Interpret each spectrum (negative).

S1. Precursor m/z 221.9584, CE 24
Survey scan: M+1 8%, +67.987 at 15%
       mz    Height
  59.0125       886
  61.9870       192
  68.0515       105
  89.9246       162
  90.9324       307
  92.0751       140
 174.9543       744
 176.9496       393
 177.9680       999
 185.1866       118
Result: Likely inorganic or metal-containing ion. Confidence 0.80. tR 14.2 min.

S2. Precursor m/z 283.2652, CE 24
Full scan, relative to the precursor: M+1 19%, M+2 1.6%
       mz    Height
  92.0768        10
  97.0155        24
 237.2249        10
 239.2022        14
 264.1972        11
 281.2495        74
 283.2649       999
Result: The ion is C18H35O2-. May be an in-source fragment. tR 14.2 min.

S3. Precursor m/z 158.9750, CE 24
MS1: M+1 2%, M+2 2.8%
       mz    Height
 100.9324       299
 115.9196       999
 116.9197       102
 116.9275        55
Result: Likely inorganic or metal-containing ion. Confidence 0.80. tR 14.3 min.

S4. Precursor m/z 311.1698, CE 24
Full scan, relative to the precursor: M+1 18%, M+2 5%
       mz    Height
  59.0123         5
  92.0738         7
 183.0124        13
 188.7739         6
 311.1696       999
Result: Tentative composition C17H27O3S-. tR 14.3 min.

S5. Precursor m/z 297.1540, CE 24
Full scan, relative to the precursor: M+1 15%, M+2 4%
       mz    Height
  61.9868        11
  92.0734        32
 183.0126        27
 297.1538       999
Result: The ion is C16H25O3S-. A better scan would help confirm this. tR 14.3 min.

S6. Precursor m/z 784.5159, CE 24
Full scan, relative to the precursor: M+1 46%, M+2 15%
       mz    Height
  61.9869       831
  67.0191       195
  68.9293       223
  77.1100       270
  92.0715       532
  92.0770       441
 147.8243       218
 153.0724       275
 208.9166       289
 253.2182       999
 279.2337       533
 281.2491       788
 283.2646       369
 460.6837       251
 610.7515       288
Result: Tentative composition C42H75NO10P-. Likely class: Glycerophospholipids. Confidence 0.74. tR 14.3 min.
Annotated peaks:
  m/z 67.0191 C4H3O-
  m/z 92.0715 C3H10NO2-
  m/z 253.2182 C16H29O2-
  m/z 279.2337 C18H31O2-
  m/z 281.2491 C18H33O2-
  m/z 283.2646 C18H35O2-

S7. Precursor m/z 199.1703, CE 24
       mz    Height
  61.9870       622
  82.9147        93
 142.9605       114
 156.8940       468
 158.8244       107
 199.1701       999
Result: Likely inorganic or metal-containing ion. A better scan would help confirm this. Confidence 0.78. The spectrum may be mixed. tR 14.3 min.

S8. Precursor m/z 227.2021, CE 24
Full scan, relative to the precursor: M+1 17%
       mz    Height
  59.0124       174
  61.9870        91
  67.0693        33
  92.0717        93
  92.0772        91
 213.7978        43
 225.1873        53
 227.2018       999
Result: Tentative composition C14H27O2-. May be an in-source fragment. tR 14.4 min.

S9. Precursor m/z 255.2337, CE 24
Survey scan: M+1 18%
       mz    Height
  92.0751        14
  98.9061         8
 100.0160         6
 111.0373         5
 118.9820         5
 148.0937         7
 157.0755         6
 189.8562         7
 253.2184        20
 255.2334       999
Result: Tentative composition C16H31O2-. A better scan would help confirm this. tR 14.4 min.

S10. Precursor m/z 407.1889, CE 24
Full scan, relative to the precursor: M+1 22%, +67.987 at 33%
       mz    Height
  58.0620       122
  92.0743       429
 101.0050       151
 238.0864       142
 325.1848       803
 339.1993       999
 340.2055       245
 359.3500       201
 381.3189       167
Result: Tentative composition C20H32NaO5S-. This ion alone may not settle the call. tR 14.4 min.

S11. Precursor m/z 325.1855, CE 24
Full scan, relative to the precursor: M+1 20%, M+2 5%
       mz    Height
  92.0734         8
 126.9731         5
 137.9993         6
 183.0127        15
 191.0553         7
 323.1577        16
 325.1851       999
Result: Ion C18H29O3S-, likely [M-H]- of C18H30O3S; structure open. tR 14.4 min.

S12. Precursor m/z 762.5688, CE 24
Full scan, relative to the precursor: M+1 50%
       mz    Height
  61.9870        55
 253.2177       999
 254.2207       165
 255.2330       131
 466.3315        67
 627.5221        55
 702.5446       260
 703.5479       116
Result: Tentatively the lipid PC O-32:1 (C40H80NO7P, [M+HCOO]-). Confidence 0.63. tR 14.4 min.
Annotated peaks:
  m/z 253.2177 C16H29O2-
  m/z 255.2330 C16H31O2-
  m/z 466.3315 C23H49NO6P-
  m/z 702.5446 C39H77NO7P- loss of C2H4O2

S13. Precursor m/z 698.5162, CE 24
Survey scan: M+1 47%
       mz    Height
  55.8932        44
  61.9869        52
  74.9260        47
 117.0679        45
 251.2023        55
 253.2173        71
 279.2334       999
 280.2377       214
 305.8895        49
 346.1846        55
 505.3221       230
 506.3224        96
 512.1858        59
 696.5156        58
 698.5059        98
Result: Tentative composition C39H73NO7P-. This ion alone may not settle the call. Confidence 0.76. tR 14.4 min.
Annotated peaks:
  m/z 251.2023 C16H27O2-
  m/z 253.2173 C16H29O2-
  m/z 279.2334 C18H31O2-

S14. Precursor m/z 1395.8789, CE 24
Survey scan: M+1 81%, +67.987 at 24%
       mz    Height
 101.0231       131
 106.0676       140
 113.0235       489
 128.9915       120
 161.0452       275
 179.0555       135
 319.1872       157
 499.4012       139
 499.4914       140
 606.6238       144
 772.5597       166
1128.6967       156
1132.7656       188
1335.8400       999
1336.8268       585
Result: Ion C70H127N2O25-, likely [M+CH3COO]- of C68H124N2O23; structure open. This ion alone may not settle the call. Confidence 0.73. tR 14.4 min.
Annotated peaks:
  m/z 161.0452 C6H9O5-
  m/z 179.0555 C6H11O6-
  m/z 319.1872 C14H27N2O6-
  m/z 499.4012 C29H55O6-
  m/z 1128.6967 C58H100N2O19-•
  m/z 1132.7656 C59H108N2O18-•
  m/z 1335.8400 C69H123O24- loss of CH4N2O
  m/z 1336.8268 C67H120N2O24-•

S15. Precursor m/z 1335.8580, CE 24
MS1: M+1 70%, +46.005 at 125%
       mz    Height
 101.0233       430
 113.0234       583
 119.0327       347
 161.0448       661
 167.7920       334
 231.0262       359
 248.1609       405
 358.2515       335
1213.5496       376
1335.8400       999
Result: Tentative composition C68H123N2O23-. tR 14.4 min.

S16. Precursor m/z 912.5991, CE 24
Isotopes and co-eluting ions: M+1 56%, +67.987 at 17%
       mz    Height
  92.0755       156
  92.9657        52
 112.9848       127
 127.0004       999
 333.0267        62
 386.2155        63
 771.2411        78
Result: Tentative composition C47H88NNaO12P-. This ion alone may not settle the call. tR 14.4 min.

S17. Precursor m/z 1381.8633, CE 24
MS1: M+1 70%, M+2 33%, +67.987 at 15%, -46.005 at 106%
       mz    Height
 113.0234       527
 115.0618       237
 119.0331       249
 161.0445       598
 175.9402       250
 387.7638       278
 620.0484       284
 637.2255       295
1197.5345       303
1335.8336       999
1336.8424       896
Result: Tentative composition C69H125N2O25-. tR 14.4 min.

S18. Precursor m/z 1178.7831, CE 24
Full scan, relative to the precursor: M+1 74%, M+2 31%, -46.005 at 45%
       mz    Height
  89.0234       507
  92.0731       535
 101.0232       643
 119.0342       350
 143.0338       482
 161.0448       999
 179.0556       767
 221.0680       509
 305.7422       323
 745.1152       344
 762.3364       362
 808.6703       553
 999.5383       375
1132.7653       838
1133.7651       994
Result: Tentative composition C61H112NO20-. This ion alone may not settle the call. tR 14.5 min.

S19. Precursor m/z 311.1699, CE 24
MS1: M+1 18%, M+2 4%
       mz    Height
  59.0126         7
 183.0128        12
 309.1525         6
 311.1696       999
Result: Ion C17H27O3S-, likely [M-H]- of C17H28O3S; structure open. Confidence 0.82. tR 14.5 min.
Annotated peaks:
  m/z 183.0128 C8H7O3S-
  m/z 311.1696 C17H27O3S- precursor

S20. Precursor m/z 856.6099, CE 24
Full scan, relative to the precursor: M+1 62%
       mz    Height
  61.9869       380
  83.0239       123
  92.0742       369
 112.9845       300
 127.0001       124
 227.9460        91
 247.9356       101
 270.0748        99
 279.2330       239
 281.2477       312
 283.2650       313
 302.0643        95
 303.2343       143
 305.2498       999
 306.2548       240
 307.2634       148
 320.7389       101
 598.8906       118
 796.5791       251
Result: The ion is C47H87NO10P-. A better scan would help confirm this. tR 14.5 min.

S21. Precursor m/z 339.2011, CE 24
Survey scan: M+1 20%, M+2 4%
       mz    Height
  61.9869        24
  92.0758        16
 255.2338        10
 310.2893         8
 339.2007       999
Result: Tentative composition C19H31O3S-. A better scan would help confirm this. tR 14.5 min.

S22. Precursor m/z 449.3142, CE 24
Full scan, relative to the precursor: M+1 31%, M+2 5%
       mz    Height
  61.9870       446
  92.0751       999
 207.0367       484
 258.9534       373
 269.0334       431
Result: Tentative composition C23H45O8-. May be an in-source fragment. Much of the strong signal is not assigned to this ion. tR 14.5 min.

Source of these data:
Species: Homo sapiens
Instrument: Thermo Q Exactive Orbitrap
Sample metadata: genotype: IFITM3 overexpression; strain: THP1; material: cultured cells; chromatography: Reversed phase; ACQUITY UPLC HSS T3 (150 x 2.1mm,1.8um); group: THP1 Oe-IFITM3
Dataset: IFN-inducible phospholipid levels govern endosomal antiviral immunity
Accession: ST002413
